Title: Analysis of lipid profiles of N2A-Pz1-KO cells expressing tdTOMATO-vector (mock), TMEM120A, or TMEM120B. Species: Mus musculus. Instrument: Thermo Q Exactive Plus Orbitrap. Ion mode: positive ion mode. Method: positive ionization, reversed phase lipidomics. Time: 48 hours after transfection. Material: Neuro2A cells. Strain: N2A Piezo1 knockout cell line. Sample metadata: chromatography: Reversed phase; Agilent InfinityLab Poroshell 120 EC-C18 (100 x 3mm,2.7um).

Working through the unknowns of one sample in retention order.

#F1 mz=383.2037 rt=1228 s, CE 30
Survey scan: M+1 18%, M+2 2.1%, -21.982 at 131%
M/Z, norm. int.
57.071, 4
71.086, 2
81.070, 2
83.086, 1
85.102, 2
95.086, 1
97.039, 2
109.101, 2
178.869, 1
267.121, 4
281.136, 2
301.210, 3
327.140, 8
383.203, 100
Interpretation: Composition C18H32NaO7+; not identified further. This scan alone may not settle the call.

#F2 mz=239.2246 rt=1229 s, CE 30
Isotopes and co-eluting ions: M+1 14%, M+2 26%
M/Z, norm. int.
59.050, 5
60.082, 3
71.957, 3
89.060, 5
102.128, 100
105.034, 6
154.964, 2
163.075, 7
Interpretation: Small ions: 102.128 C6H16N+.

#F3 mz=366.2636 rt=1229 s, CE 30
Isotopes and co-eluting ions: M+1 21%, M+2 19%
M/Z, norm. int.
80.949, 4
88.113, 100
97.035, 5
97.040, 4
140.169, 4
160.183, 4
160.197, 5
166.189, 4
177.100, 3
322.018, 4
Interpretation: Ion formula probably C21H36NO4+.
Peak assignments: 88.113: C5H14N+

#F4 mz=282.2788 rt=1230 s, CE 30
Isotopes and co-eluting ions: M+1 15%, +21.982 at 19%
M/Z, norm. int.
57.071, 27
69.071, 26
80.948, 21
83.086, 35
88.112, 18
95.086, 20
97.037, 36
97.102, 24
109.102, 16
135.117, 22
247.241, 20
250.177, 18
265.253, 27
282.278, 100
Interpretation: Composition C18H36NO+; not identified further. Likely class: Fatty Acyls.
Peak assignments: 57.071: C4H9+; 69.071: C5H9+; 83.086: C6H11+ (C12H25NO lost); 88.112: C5H14N+ (C13H22O lost); 95.086: C7H11+ (C11H25NO lost); 97.102: C7H13+ (C11H23NO lost); 109.102: C8H13+ (C10H23NO lost); 135.117: C10H15+ (C8H21NO lost); 265.253: C18H33O+ (NH3 lost); 282.278: precursor

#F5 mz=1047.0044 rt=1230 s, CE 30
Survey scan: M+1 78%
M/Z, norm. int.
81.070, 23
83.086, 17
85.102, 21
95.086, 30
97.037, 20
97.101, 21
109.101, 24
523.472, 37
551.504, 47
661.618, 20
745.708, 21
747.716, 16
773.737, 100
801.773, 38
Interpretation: Composition C67H132NO6+; not identified further. This scan alone may not settle the call.

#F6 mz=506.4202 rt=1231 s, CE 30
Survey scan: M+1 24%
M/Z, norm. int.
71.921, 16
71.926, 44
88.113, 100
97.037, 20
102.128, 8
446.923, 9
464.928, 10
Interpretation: Small ions: 102.128 C6H16N+, 88.113 C5H14N+.

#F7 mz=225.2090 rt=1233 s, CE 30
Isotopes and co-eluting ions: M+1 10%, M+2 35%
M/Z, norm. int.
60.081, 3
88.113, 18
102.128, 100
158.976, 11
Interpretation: Small ions: 102.128 C6H16N+, 88.113 C5H14N+.

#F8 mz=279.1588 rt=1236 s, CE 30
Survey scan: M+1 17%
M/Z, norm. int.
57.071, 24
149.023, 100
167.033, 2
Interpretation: Ion C16H23O4+, likely [M+H]+ of C16H22O4; structure open. Likely class: Benzene and substituted derivatives.
Structure candidates for C16H22O4 [M+H]+, most likely first: Dibutyl phthalate, CCCCOC(=O)c1ccccc1C(=O)OCCCC, p=30%; Diisobutyl phthalate, CC(C)COC(=O)c1ccccc1C(=O)OCC(C)C, p=11%; other, p=59%
Peak assignments: 57.071: C4H9+; 149.023: C8H5O3+ (C8H18O lost)

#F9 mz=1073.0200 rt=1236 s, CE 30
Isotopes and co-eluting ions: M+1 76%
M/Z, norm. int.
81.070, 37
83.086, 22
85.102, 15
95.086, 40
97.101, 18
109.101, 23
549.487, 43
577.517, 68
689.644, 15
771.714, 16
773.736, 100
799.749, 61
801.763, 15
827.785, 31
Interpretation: Composition C69H134NO6+; not identified further.

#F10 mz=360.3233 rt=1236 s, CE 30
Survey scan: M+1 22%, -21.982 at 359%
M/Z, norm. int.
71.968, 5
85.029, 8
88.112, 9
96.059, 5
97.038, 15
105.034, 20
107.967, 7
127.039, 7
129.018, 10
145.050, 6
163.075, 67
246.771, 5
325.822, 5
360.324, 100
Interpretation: Composition C22H43NNaO+; not identified further. This ion alone may not settle the call.

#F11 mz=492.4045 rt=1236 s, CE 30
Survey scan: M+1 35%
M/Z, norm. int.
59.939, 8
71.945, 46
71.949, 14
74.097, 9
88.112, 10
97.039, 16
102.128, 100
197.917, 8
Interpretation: Ion formula probably C30H54NO4+. This scan alone may not settle the call.

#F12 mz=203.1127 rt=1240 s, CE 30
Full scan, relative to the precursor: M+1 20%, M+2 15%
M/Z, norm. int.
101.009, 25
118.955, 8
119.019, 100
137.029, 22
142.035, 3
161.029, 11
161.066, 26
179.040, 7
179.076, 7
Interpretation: Probably not a sample metabolite as such: magnesium adduct ion, MgC8H19O4+.

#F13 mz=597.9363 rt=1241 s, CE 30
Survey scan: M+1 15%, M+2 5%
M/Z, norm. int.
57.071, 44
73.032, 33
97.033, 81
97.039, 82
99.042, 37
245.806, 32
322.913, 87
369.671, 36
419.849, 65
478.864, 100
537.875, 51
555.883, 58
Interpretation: Likely inorganic or metal-containing ion.

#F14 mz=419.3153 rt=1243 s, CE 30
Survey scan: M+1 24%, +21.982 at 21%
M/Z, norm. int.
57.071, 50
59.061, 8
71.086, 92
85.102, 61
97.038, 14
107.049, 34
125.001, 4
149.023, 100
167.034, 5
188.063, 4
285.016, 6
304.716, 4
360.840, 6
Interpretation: Small ions: 107.049 C7H7O+, 85.102 C6H13+.

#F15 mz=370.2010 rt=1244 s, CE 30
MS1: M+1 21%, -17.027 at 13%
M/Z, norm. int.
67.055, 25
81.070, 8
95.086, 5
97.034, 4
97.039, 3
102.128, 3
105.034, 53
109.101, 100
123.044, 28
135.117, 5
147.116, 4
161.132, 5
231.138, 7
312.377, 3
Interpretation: [M+NH4]+ of C22H24O4; a weak lead is [4-(benzoyloxymethyl)cyclohexyl]methyl benzoate, O=C(OCC1CCC(COC(=O)c2ccccc2)CC1)c1ccccc1 or something close to it. Likely class: Benzene and substituted derivatives.
Structure candidates for C22H24O4 [M+NH4]+, most likely first: [4-(benzoyloxymethyl)cyclohexyl]methyl benzoate, O=C(OCC1CCC(COC(=O)c2ccccc2)CC1)c1ccccc1, p=41%; [3-(benzoyloxymethyl)cyclohexyl]methyl benzoate, O=C(OCC1CCCC(COC(=O)c2ccccc2)C1)c1ccccc1, p=5%; O=C(OCC1CCCCC1COC(=O)c1ccccc1)c1ccccc1 (in silico), p=4%; other, p=50%
Peak assignments: 67.055: C5H7+; 81.070: C6H9+; 95.086: C7H11+; 105.034: C7H5O+; 109.101: C8H13+; 123.044: C7H7O2+; 135.117: C10H15+; 147.116: C11H15+; 161.132: C12H17+; 231.138: C15H19O2+ (C7H9NO2 lost)

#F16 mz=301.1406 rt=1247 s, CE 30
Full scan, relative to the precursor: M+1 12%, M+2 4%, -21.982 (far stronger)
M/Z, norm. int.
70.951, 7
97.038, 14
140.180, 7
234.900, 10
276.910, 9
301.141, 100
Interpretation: Composition C16H22NaO4+; not identified further. This ion alone may not settle the call.

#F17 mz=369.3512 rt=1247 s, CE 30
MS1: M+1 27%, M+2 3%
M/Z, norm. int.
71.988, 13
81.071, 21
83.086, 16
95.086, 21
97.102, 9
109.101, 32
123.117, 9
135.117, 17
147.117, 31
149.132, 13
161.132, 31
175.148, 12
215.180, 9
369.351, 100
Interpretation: [M+H-2H2O]+ of C27H48O2; a weak lead is 5-beta-cholestan-3-beta,6-beta-diol, CC(C)CCCC(C)C1CCC2C3CC(O)C4CC(O)CCC4(C)C3CCC12C or something close to it. Likely class: Steroids and steroid derivatives.
Structure candidates, most likely first: Cholesterol, CC(C)CCCC(C)C1CCC2C3CC=C4CC(O)CCC4(C)C3CCC12C as [M+H-H2O]+, p=30%; 5-beta-cholestan-3-beta,6-beta-diol, CC(C)CCCC(C)C1CCC2C3CC(O)C4CC(O)CCC4(C)C3CCC12C as [M+H-2H2O]+, p=5%; other, p=65%
Peak assignments: 81.071: C6H9+; 83.086: C6H11+; 95.086: C7H11+; 97.102: C7H13+; 109.101: C8H13+; 123.117: C9H15+; 135.117: C10H15+; 147.117: C11H15+; 149.132: C11H17+; 161.132: C12H17+; 175.148: C13H19+ (C14H26 lost); 215.180: C16H23+ (C11H22 lost); 369.351: precursor

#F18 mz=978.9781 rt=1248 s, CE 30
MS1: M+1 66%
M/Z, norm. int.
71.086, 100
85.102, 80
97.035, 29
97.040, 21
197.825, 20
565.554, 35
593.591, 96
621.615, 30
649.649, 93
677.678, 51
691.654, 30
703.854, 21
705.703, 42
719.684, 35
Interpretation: Ion formula probably C63H128NO5+.

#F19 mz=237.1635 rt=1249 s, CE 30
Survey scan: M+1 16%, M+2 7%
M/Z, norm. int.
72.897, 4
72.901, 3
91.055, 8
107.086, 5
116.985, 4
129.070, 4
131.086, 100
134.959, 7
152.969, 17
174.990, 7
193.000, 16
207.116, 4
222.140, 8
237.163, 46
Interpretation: Ion formula probably C18H21+.
Structure candidates for C18H22O [M+H-H2O]+, most likely first: 1,1-bis(3,5-dimethylphenyl)ethanol, Cc1cc(C)cc(C(C)(O)c2cc(C)cc(C)c2)c1, p=21%; 1,1-bis(2,5-dimethylphenyl)ethanol, Cc1ccc(C)c(C(C)(O)c2cc(C)ccc2C)c1, p=4%; 1,1-bis(2,6-dimethylphenyl)ethanol, Cc1cccc(C)c1C(C)(O)c1c(C)cccc1C, p=4%; other, p=71%
Peak assignments: 91.055: C7H7+ (C11H14 lost); 107.086: C8H11+ (C10H10 lost); 129.070: C10H9+ (C8H12 lost); 131.086: C10H11+ (C8H10 lost); 237.163: precursor

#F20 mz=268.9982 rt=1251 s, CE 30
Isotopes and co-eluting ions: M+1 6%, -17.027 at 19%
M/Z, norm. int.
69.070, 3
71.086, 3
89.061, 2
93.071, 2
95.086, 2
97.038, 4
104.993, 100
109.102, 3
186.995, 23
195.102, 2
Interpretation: Probably not a sample metabolite as such: salt cluster ion, C6H9O6Na4+.

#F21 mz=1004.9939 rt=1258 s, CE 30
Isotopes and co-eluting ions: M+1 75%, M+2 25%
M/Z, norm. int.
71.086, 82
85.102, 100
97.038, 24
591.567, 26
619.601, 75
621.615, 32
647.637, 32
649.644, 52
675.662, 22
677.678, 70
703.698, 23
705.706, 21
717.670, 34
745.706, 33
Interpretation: Ion formula probably C65H130NO5+.

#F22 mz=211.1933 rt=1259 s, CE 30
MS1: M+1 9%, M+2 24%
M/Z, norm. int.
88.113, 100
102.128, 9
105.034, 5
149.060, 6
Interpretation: Small ions: 102.128 C6H16N+, 88.113 C5H14N+.

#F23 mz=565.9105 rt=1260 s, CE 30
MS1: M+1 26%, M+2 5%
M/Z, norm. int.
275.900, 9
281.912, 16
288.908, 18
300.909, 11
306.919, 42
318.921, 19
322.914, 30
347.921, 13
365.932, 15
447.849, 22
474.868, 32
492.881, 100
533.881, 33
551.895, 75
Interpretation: Likely inorganic or metal-containing ion.

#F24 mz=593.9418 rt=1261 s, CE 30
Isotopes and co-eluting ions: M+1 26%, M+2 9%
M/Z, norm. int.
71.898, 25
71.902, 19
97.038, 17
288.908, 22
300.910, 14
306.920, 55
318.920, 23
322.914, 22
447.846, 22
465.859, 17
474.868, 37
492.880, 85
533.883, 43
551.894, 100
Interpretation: Likely inorganic or metal-containing ion.

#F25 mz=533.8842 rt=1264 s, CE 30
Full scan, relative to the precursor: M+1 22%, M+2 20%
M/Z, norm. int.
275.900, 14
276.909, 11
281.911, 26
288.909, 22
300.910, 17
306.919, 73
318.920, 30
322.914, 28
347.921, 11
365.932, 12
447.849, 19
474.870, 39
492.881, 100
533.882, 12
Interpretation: Likely inorganic or metal-containing ion.

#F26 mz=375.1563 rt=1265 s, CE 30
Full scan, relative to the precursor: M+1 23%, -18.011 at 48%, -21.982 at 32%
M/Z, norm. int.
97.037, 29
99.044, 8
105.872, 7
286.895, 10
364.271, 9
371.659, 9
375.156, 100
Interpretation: Composition C22H24NaO4+; not identified further. This ion alone may not settle the call.

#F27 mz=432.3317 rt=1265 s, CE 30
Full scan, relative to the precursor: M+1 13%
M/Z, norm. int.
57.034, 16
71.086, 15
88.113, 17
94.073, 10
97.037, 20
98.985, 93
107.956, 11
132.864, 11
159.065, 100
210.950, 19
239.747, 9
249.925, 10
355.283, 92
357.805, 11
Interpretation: Ion formula probably C23H46NO6+. This spectrum alone may not be enough to confirm it.

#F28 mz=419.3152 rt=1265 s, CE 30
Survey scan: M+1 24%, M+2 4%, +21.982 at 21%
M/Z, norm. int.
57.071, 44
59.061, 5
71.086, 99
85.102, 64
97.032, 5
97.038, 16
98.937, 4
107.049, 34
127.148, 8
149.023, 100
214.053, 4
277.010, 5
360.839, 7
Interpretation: Small ions: 127.148 C9H19+, 107.049 C7H7O+, 85.102 C6H13+.

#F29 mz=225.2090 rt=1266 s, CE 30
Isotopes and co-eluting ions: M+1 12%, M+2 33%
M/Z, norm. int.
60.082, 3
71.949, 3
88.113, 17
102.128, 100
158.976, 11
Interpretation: Small ions: 102.128 C6H16N+, 88.113 C5H14N+.
